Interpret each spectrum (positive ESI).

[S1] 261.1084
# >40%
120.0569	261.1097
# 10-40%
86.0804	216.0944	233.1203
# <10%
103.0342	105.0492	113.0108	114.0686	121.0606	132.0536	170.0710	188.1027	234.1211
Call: Ranked ion formulas (unconfirmed): C10H17N2O6+, score 0.09. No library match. RT 2.9 min.

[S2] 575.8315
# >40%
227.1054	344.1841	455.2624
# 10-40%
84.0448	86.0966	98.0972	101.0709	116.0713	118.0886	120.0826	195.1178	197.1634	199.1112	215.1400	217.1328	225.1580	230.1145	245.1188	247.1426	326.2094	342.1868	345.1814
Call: By mass alone: 116.0713 C5H10NO2+, 101.0709 C4H9N2O+, 98.0972 C6H12N+, 86.0966 C5H12N+, 84.0448 C4H6NO+. Often a marker: 86.0966 (leucine or isoleucine immonium), 84.0448 (glutamate or glutamine fragment); isomers are possible. No confident formula. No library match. RT 3.1 min.

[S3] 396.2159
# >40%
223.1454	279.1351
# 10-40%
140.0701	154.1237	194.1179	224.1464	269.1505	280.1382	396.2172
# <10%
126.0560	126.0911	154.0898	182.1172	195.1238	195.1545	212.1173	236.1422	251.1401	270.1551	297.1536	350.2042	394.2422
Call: C19H30N3O6+; most likely C19H29N3O6 as [M+H]+. No structure assigned. Likely class: Carboxylic acids and derivatives. RT 3.0 min.
Peak assignments: 350.2042 C18H28N3O4+ (CH2O2 lost); 279.1351 C14H19N2O4+ (C5H11NO2 lost); 236.1422 C17H18N+ (C2H12N2O6 lost); 212.1173 C13H14N3+ (C6H16O6 lost); 194.1179 C11H16NO2+; 182.1172 C10H16NO2+; 154.1237 C9H16NO+; 140.0701 C7H10NO2+; 126.0911 C7H12NO+; 126.0560 C6H8NO2+

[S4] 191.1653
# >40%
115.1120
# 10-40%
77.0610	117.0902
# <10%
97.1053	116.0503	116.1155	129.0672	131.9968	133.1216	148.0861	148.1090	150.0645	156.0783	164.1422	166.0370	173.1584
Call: C10H23O3+; most likely C10H22O3 as [M+H]+. No structure assigned. Likely class: Organooxygen compounds. This scan alone may not settle the call. RT 3.1 min.
Peak assignments: 133.1216 C7H17O2+ (C3H6O lost); 117.0902 C6H13O2+ (C4H10O lost); 115.1120 C7H15O+ (C3H8O2 lost); 77.0610 C3H9O2+ (C7H14O lost)

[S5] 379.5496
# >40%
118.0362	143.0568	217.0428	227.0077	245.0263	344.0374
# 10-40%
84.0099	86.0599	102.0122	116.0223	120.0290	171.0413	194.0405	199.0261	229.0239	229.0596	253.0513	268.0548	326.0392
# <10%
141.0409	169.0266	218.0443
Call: By mass alone: 86.0599 C4H8NO+. No confident formula. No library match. RT 2.7 min.

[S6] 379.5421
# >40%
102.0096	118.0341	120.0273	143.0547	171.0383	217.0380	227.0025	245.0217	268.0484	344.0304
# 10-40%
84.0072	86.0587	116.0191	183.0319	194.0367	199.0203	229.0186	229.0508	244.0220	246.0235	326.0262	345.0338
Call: By mass alone: 171.0383 C6H7N2O4+, 86.0587 C4H8NO+, 84.0072 C3H2NO2+. No confident formula. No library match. RT 2.7 min.

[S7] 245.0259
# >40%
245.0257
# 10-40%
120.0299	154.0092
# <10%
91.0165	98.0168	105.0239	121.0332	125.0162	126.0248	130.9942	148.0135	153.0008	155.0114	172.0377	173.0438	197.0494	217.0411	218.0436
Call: Ranked ion formulas (unconfirmed): C8H10ClN4OS+, score 0.41. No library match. RT 2.6 min.

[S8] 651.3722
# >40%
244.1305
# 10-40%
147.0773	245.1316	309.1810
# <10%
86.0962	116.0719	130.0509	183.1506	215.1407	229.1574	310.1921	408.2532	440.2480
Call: C31H51N6O9+; most likely C31H50N6O9 as [M+H]+. No structure assigned. RT 3.1 min.
Peak assignments: 440.2480 C20H34N5O6+; 408.2532 C26H34NO3+; 229.1574 C16H21O+; 147.0773 C5H11N2O3+

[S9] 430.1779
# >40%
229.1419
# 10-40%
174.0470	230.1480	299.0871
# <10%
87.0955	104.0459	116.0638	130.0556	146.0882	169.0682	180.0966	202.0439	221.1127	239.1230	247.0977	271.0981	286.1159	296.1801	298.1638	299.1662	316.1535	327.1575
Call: Ranked ion formulas (unconfirmed): C22H28N3O4S+, score 0.13. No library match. RT 3.0 min.

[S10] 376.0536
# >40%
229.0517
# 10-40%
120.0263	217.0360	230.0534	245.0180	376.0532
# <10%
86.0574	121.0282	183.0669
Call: No confident formula. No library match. RT 2.6 min.

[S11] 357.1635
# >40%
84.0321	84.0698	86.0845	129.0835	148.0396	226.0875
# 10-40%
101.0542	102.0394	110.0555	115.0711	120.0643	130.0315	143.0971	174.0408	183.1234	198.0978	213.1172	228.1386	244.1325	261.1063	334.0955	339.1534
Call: Precursor loses H2O to 339.1534. By mass alone: 120.0643 C4H10NO3+. No confident formula. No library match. RT 2.3 min.

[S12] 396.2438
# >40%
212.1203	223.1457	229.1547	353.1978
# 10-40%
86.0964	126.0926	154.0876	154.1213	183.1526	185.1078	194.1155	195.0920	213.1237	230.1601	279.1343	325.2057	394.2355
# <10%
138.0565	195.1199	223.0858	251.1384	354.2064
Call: By mass alone: 126.0926 C7H12NO+, 86.0964 C5H12N+. Often a marker: 86.0964 (leucine or isoleucine immonium); isomers are possible. No confident formula. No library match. RT 3.1 min.

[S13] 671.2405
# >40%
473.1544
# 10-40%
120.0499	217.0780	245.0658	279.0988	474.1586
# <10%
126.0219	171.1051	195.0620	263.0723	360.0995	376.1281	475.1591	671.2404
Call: No confident formula. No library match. RT 2.8 min.

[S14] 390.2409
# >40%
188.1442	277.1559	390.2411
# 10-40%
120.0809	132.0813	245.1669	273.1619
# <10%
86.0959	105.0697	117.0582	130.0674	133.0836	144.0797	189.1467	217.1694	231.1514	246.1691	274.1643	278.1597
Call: Tentative composition C21H32N3O4+. RT 3.1 min.
Peak assignments: 390.2411 C21H32N3O4+ (precursor); 273.1619 C16H21N2O2+ (C5H11NO2 lost); 188.1442 C13H18N+; 132.0813 C9H10N+; 120.0809 C8H10N+; 105.0697 C8H9+; 86.0959 C5H12N+

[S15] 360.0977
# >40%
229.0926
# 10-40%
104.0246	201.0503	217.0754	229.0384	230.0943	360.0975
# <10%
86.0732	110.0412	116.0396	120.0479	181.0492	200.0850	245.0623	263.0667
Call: Ranked ion formulas (unconfirmed): C15H17F3N3O2S+, score 0.68. If right, neutral C15H16F3N3O2S, [M+H]+. Under C15H17F3N3O2S+: fragment formulas: 217.0754 C12H10FN2O+, 120.0479 C4H10NOS+. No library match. RT 2.4 min.

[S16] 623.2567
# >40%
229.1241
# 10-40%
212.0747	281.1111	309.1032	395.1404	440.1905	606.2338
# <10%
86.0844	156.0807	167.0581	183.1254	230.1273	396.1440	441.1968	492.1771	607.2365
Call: By mass alone: 156.0807 C11H10N+. Ranked ion formulas (unconfirmed): C28H39N4O12+, score 0.29. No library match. RT 2.9 min.

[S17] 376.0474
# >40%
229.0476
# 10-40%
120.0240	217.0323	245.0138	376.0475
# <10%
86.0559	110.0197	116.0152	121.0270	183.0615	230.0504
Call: No confident formula. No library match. RT 2.6 min.

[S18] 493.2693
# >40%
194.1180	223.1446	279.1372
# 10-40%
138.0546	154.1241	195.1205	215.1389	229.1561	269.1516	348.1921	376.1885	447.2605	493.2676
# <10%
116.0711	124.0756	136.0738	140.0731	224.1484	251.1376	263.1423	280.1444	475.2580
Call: C24H37N4O7+; most likely C24H36N4O7 as [M+H]+. No structure assigned. RT 3.1 min.
Peak assignments: 493.2676 C24H37N4O7+ (precursor); 475.2580 C24H35N4O6+ (H2O lost); 447.2605 C23H35N4O5+ (CH2O2 lost); 263.1423 C19H19O+; 251.1376 C13H19N2O3+; 223.1446 C12H19N2O2+; 215.1389 C10H19N2O3+; 194.1180 C11H16NO2+; 138.0546 C7H8NO2+; 124.0756 C7H10NO+; 116.0711 C5H10NO2+

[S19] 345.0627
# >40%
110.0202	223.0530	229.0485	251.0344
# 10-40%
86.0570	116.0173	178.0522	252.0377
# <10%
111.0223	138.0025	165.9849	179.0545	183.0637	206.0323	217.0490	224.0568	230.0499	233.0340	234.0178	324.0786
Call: Ranked ion formulas (unconfirmed): C9H18ClN4O6S+, score 0.33. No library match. RT 2.7 min.

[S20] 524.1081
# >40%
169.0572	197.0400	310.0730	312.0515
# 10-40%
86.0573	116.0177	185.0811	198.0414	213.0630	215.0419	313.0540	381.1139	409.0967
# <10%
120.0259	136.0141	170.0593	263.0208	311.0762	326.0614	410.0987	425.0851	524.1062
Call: No confident formula. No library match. RT 2.6 min.

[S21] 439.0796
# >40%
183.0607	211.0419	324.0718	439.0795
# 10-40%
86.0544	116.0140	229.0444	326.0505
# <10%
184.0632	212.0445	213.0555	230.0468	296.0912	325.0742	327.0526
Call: Ranked ion formulas (unconfirmed): C18H19N2O9S+, score 0.09. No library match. RT 2.6 min.

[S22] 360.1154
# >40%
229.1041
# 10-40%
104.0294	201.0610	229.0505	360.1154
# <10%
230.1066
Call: Ranked ion formulas (unconfirmed): C18H19FN3O2S+, score 0.08. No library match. RT 2.4 min.

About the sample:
Study organism: Escherichia coli
Acquired on: maXis 4G
Medium: tryptic soy broth
Material: culture supernatant
Extract: solid-phase extraction, methanol eluate
Title: AMG Bloom Attack
MassIVE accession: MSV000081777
